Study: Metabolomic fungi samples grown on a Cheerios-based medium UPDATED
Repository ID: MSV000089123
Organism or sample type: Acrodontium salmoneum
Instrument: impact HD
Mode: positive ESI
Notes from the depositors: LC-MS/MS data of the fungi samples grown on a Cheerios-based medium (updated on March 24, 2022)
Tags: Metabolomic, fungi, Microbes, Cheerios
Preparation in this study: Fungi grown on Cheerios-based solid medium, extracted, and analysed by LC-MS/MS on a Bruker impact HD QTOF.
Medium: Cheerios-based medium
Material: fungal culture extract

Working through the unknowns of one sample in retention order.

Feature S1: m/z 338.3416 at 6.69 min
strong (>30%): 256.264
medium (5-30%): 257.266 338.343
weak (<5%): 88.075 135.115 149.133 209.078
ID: Ion formula C22H44NO+; adduct and structure open. This scan alone may not settle the call.

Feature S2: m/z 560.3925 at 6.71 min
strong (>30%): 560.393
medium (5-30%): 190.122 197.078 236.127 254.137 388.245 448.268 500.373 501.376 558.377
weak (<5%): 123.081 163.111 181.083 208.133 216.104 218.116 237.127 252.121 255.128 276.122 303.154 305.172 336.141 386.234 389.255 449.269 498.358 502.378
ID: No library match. Formula: undetermined. Low-mass fragments fit 163.111 C11H15O+.

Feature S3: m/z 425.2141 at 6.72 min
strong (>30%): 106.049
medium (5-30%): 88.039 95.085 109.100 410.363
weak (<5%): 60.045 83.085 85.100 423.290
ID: Ion formula C20H34NaO8+; adduct and structure open. This scan alone may not settle the call. Some main peaks are unassigned, so the spectrum may be mixed.

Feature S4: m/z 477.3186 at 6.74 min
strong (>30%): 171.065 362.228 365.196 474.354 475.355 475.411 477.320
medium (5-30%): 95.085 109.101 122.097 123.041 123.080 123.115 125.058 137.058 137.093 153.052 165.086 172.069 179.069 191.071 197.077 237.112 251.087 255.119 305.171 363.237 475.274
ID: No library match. Formula: undetermined. Low-mass fragments fit 95.085 C7H11+.

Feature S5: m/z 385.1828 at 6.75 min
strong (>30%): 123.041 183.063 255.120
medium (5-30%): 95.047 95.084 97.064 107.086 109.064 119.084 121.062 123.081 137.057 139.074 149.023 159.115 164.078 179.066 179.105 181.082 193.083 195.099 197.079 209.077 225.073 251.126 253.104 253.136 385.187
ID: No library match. Formula: undetermined. Low-mass fragments fit 119.084 C9H11+.

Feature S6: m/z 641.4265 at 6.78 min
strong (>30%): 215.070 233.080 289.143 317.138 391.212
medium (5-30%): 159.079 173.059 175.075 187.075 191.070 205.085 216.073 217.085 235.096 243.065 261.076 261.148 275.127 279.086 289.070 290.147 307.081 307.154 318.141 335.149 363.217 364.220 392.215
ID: Ion formula probably C35H61O10+. Another ion of the same compound would help confirm this.

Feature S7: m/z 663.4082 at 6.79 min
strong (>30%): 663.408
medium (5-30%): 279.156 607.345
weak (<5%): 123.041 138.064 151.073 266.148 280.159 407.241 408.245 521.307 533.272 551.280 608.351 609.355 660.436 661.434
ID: Likely formula C35H60O10 ([M+Na]+, ion C35H60NaO10+). This scan alone may not settle the call. Confidence 0.72.
Peaks:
  663.408: C35H60NaO10+ precursor
  551.280: C27H44NaO10+ (C8H16 lost)
  407.241: C23H35O6+
  279.156: C16H23O4+
  151.073: C7H12NaO2+

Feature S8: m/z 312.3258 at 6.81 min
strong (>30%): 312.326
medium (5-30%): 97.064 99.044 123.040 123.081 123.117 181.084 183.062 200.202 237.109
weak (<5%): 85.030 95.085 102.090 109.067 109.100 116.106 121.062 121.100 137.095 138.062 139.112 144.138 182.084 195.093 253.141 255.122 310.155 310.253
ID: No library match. Formula: undetermined. Low-mass fragments fit 144.138 C8H18NO+, 109.100 C8H13+, 95.085 C7H11+.

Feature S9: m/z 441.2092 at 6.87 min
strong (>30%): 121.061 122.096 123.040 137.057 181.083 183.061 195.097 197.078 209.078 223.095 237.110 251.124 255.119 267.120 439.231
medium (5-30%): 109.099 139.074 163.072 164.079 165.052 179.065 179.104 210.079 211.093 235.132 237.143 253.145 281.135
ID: Likely formula C20H34O9 ([M+Na]+, ion C20H34NaO9+). This scan alone may not settle the call. Confidence 0.81.
Peaks:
  281.135: C13H22NaO5+ (C7H12O4 lost)
  267.120: C12H20NaO5+ (C8H14O4 lost)
  255.119: C11H20NaO5+ (C9H14O4 lost)
  251.124: C12H20NaO4+ (C8H14O5 lost)
  235.132: C14H19O3+
  223.095: C12H15O4+
  211.093: C9H16NaO4+
  209.078: C9H14NaO4+
  197.078: C8H14NaO4+
  183.061: C7H12NaO4+
  181.083: C8H14NaO3+
  179.104: C9H16NaO2+
  163.072: C8H12NaO2+
  139.074: C8H11O2+
  137.057: C6H10NaO2+
  121.061: C6H10NaO+

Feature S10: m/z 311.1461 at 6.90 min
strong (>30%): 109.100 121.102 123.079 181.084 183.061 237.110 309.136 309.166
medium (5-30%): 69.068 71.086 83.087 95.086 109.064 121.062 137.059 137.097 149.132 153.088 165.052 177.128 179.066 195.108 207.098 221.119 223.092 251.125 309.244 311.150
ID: Ion formula probably C14H24NaO6+. This scan alone may not settle the call.

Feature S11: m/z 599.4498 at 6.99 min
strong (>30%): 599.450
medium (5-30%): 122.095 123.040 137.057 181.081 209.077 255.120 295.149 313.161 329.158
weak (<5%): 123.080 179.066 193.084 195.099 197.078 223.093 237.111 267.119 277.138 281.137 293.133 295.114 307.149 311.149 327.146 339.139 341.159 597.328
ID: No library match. Formula: undetermined. Low-mass fragments fit 122.095 C8H12N+.

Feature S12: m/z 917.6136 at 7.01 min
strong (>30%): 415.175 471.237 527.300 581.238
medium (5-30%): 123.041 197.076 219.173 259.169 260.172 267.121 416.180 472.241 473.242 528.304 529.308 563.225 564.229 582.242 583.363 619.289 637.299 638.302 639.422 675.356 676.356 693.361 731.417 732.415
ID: Ion formula probably C56H85O10+. This scan alone may not settle the call.

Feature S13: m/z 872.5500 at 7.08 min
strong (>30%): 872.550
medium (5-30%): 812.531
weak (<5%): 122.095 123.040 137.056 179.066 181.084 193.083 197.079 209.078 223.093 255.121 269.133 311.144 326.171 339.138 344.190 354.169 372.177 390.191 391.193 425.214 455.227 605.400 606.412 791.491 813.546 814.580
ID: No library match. Formula: undetermined.

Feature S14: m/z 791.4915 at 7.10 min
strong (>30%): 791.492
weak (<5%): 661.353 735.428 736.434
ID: Ion formula probably C42H72NaO12+. This scan alone may not settle the call.

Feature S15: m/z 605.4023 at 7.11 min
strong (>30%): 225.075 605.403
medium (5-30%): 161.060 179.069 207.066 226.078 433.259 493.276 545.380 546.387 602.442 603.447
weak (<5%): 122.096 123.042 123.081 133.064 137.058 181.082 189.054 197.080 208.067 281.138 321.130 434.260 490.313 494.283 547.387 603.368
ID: Ion formula probably C33H58NaO8+. Confidence 0.67.
Peaks:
  605.403: C33H58NaO8+ precursor
  493.276: C25H42NaO8+ (C8H16 lost)
  321.130: C15H22NaO6+
  281.138: C15H21O5+
  225.075: C11H13O5+
  197.080: C10H13O4+
  189.054: C11H9O3+
  181.082: C8H14NaO3+
  179.069: C10H11O3+
  161.060: C10H9O2+
  137.058: C8H9O2+
  133.064: C9H9O+

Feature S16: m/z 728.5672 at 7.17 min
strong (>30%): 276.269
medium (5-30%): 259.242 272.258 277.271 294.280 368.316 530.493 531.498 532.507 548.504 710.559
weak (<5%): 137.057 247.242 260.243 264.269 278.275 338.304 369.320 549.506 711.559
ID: Ion formula C41H78NO9+; adduct and structure open. This scan alone may not settle the call.

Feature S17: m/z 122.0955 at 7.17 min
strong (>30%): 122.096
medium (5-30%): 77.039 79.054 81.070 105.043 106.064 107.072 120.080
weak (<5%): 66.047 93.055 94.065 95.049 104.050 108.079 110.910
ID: Likely formula C8H11N ([M+H]+, ion C8H12N+). Confidence 0.89.
Structure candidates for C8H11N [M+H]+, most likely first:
  2,4,6-Trimethylpyridine, Cc1cc(C)nc(C)c1 (0.21)
  3,5-Xylidine, Cc1cc(C)cc(N)c1 (0.04)
  2,3-Xylidine, Cc1cccc(N)c1C (0.03)
  2,4-Dimethylaniline, Cc1ccc(N)c(C)c1 (0.03)
  not listed (0.69)
Peaks:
  122.096: C8H12N+ precursor
  107.072: C7H9N+•
  106.064: C7H8N+ (CH4 lost)
  94.065: C6H8N+ (C2H4 lost)
  81.070: C6H9+ (C2H3N lost)
  79.054: C6H7+ (C2H5N lost)
  77.039: C6H5+ (C2H7N lost)

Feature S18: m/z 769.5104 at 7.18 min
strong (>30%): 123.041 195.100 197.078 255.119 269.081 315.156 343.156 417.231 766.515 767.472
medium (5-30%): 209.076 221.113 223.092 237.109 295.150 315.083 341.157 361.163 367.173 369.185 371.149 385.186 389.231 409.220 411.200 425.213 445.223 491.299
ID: Ion formula probably C42H73O12+. Another ion of the same compound would help confirm this.

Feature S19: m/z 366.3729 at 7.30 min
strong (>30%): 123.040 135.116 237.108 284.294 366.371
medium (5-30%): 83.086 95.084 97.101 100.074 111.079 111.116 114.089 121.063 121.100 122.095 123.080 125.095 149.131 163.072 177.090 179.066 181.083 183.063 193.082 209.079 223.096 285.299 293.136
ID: Ion formula probably C24H48NO+.
